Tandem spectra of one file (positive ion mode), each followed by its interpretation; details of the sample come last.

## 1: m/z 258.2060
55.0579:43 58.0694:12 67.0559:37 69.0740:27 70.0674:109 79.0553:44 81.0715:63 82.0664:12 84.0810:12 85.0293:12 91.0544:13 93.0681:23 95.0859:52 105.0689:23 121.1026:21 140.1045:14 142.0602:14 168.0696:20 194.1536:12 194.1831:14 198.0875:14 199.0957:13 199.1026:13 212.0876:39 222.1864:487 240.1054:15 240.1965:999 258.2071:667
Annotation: Ion C14H28NO3+, likely [M+H]+ of C14H27NO3; structure open. A better scan would help confirm this. tR 566 s.
Peak assignments: 258.2071: C14H28NO3+ (precursor); 240.1965: C14H26NO2+; 222.1864: C14H24NO+; 95.0859: C7H11+; 79.0553: C6H7+
Ranked candidates for C14H27NO3 [M+H]+: CC1NC(CCCCCCCC(=O)O)CCC1O: 0.19; something else: 0.81

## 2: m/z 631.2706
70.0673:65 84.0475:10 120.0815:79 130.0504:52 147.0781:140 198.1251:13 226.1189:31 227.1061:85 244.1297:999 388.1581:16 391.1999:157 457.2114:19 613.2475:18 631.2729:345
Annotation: By mass alone: 130.0504 C5H8NO3+, 120.0815 C8H10N+. tR 566 s.

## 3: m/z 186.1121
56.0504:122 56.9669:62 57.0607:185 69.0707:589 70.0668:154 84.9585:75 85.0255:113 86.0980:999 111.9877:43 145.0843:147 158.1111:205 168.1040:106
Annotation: Ion formula C9H16NO3+; adduct and structure open. A better scan would help confirm this. Some main peaks are unassigned, so the spectrum may be mixed. tR 569 s.

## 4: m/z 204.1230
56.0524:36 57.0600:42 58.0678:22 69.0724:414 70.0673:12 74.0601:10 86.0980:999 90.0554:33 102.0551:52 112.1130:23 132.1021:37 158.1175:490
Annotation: Ion formula C9H18NO4+; adduct and structure open. This ion alone may not settle the call. Some main peaks are unassigned, so the spectrum may be mixed. tR 569 s.

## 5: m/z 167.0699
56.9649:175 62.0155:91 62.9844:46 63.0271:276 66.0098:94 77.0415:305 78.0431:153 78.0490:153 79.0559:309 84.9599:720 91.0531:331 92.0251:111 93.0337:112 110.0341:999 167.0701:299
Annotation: Ion C9H11O3+, likely [M+H]+ of C9H10O3; structure open. Some main peaks are unassigned, so the spectrum may be mixed. tR 570 s.

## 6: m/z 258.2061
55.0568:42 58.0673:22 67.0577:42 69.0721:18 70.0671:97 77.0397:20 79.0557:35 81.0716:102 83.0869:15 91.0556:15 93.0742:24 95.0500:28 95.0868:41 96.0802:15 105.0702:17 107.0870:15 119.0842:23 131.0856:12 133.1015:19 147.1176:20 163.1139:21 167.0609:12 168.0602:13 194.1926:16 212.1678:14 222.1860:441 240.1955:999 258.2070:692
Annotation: Ion C14H28NO3+, likely [M+H]+ of C14H27NO3; structure open. A better scan would help confirm this. tR 571 s.
Peak assignments: 258.2070: C14H28NO3+ (precursor); 240.1955: C14H26NO2+; 222.1860: C14H24NO+
Ranked candidates for C14H27NO3 [M+H]+: CC1NC(CCCCCCCC(=O)O)CCC1O: 0.19; something else: 0.81

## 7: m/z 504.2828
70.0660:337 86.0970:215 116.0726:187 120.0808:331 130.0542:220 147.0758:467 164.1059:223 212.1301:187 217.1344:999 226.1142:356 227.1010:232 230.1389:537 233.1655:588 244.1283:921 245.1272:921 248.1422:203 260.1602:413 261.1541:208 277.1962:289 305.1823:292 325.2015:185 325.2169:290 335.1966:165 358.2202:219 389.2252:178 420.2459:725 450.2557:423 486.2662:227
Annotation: By mass alone: 147.0758 C5H11N2O3+, 120.0808 C8H10N+, 86.0970 C5H12N+, 70.0660 C4H8N+. Possible markers: 120.0808 (phenylalanine immonium), 86.0970 (leucine or isoleucine immonium), 70.0660 (proline immonium). tR 571 s.

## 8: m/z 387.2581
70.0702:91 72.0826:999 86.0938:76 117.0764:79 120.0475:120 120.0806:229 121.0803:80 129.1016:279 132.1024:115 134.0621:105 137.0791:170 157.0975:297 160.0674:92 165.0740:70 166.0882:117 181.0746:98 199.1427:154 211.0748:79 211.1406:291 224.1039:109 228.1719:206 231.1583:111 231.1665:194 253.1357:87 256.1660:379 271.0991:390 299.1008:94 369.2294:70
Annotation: Tentative composition C18H35N4O5+. A better scan would help confirm this. tR 572 s.
Peak assignments: 256.1660: C12H22N3O3+; 231.1583: C12H23O4+; 224.1039: C12H16O4+•; 211.1406: C6H19N4O4+; 211.0748: C14H11O2+; 199.1427: C10H19N2O2+; 157.0975: C7H13N2O2+; 132.1024: C6H14NO2+; 129.1016: C6H13N2O+; 120.0806: C8H10N+

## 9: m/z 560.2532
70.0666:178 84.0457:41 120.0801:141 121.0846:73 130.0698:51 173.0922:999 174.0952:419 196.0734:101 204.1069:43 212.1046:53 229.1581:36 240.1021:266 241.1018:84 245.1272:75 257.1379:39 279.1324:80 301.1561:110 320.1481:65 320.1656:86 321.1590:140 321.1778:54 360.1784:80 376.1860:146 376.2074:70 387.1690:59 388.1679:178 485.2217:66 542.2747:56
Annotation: Ion C26H35N6O8+, likely [M+H]+ of C26H34N6O8; structure open. Class: Polypeptides. What was isolated is the M+1 isotope of that ion. tR 572 s.

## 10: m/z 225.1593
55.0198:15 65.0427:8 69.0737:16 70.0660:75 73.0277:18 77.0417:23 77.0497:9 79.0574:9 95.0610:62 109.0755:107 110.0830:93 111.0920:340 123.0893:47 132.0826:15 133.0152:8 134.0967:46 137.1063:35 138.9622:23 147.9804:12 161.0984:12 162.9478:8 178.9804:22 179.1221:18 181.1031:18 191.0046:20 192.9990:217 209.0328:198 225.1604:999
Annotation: Tentative composition C12H21N2O2+. The call may need more than this one scan. tR 573 s.
Peak assignments: 225.1604: C12H21N2O2+ (precursor); 137.1063: C8H13N2+; 134.0967: C9H12N+; 111.0920: C6H11N2+; 109.0755: C6H9N2+; 95.0610: C5H7N2+; 73.0277: C3H5O2+; 70.0660: C4H8N+

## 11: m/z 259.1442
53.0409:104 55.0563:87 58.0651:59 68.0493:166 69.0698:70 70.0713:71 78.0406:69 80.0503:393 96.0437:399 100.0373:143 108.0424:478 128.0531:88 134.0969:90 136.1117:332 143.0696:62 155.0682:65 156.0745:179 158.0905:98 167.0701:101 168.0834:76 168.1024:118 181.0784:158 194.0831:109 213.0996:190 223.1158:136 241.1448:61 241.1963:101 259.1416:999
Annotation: By mass alone: 136.1117 C9H14N+, 134.0969 C9H12N+, 80.0503 C5H6N+, 69.0698 C5H9+, 68.0493 C4H6N+, 58.0651 C3H8N+. tR 575 s.

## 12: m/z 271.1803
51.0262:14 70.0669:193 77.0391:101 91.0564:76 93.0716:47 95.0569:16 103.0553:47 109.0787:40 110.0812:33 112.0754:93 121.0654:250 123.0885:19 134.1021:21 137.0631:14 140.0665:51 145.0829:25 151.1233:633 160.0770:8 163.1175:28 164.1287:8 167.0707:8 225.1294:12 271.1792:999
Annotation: By mass alone: 151.1233 C9H15N2+, 121.0654 C8H9O+, 103.0553 C8H7+, 77.0391 C6H5+. tR 575 s.

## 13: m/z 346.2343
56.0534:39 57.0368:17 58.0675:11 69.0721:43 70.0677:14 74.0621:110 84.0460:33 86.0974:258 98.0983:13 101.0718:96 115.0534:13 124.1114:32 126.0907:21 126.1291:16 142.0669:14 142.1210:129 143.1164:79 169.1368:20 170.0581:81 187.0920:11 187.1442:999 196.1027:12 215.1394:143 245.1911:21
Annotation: Tentatively Thr-Ile-Leu, CCC(C)C(NC(=O)C(N)C(C)O)C(=O)NC(CC(C)C)C(=O)O or a related isomer (C16H31N3O5, [M+H]+). Class: Polypeptides. tR 575 s.
Peak assignments: 215.1394: C10H19N2O3+; 187.1442: C9H19N2O2+; 101.0718: C4H9N2O+; 86.0974: C5H12N+
Ranked candidates for C16H31N3O5 [M+H]+: Thr-Ile-Leu, CCC(C)C(NC(=O)C(N)C(C)O)C(=O)NC(CC(C)C)C(=O)O: 0.05; Thr-Ile-Ile, CCC(C)C(NC(=O)C(NC(=O)C(N)C(C)O)C(C)CC)C(=O)O: 0.05; Thr-Leu-Leu, CC(C)CC(NC(=O)C(CC(C)C)NC(=O)C(N)C(C)O)C(=O)O: 0.05; Thr-Leu-Ile, CCC(C)C(NC(=O)C(CC(C)C)NC(=O)C(N)C(C)O)C(=O)O: 0.04; something else: 0.81

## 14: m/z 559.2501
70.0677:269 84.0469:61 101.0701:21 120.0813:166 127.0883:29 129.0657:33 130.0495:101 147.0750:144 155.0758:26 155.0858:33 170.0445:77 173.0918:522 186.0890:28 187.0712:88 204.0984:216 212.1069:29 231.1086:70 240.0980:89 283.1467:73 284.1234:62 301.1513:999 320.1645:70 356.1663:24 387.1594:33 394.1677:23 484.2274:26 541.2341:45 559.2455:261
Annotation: Ion C26H35N6O8+, likely [M+H]+ of C26H34N6O8; structure open. Class: Polypeptides. A better scan would help confirm this. tR 576 s.
Peak assignments: 559.2455: C26H35N6O8+ (precursor); 320.1645: C21H22NO2+; 301.1513: C12H21N4O5+; 284.1234: C12H18N3O5+; 283.1467: C22H19+; 240.0980: C10H14N3O4+; 231.1086: C8H15N4O4+; 204.0984: C7H14N3O4+; 187.0712: C7H11N2O4+; 173.0918: C7H13N2O3+; 170.0445: C7H8NO4+; 130.0495: C5H8NO3+; 120.0813: C8H10N+
Ranked candidates for C26H34N6O8 [M+H]+: NC(=O)CCC(NC(=O)C1CCC(=O)N1)C(=O)NC(Cc1ccccc1)C(=O)N1CCCC1C(=O)NCC(=O)O (in silico): 0.14; something else: 0.86

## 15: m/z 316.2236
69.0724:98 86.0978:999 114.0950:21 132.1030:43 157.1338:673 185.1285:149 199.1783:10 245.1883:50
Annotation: Ion C15H30N3O4+, likely [M+H]+ of C15H29N3O4; structure open. tR 577 s.

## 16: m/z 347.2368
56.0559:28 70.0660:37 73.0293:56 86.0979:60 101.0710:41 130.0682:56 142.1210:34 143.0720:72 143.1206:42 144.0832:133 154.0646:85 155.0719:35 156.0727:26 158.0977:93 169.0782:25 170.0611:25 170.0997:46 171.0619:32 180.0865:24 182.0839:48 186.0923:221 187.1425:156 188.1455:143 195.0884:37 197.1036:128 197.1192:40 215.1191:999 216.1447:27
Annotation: Ion C16H32N3O5+, likely [M+H]+ of C16H31N3O5; structure open. Class: Polypeptides. What was isolated is the M+1 isotope of that ion. tR 577 s.

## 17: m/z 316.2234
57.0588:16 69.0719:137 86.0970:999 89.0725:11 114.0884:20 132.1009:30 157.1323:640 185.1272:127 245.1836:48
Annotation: Ion C15H30N3O4+, likely [M+H]+ of C15H29N3O4; structure open. A better scan would help confirm this. tR 578 s.
Peak assignments: 185.1272: C9H17N2O2+; 86.0970: C5H12N+

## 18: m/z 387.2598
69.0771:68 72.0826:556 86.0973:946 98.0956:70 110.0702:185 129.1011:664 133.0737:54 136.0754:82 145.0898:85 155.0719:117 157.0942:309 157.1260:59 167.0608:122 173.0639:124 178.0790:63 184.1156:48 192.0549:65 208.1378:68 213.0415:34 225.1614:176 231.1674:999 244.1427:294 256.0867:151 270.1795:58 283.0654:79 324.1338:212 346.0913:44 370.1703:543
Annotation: Tentative composition C18H35N4O5+. tR 578 s.

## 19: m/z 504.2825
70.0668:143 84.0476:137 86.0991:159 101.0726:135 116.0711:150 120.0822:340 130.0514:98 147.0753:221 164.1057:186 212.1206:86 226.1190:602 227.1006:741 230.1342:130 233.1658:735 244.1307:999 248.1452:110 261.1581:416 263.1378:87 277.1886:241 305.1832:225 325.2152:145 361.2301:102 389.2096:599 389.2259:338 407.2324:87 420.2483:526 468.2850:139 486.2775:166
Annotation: Tentative composition C25H38N5O6+. tR 578 s.
Peak assignments: 420.2483: C22H34N3O5+; 389.2259: C16H31N5O6+•; 361.2301: C24H29N2O+; 325.2152: C22H29O2+; 305.1832: C12H25N4O5+; 248.1452: C18H18N+; 233.1658: C14H21N2O+; 227.1006: C8H13N5O3+•; 226.1190: C10H16N3O3+; 164.1057: C8H12N4+•; 116.0711: C5H10NO2+

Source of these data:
Source given for the study: vinegar
Mass spectrometer: Agilent 5977B,  TripleTOF5600
Sample metadata: material: commercial vinegar
Project: Comprehensive Metabolomic Comparison of Five Cereal Vinegars Using Non-Targeted and Chemical Isotope Labeling LC-MS Analysis
Repository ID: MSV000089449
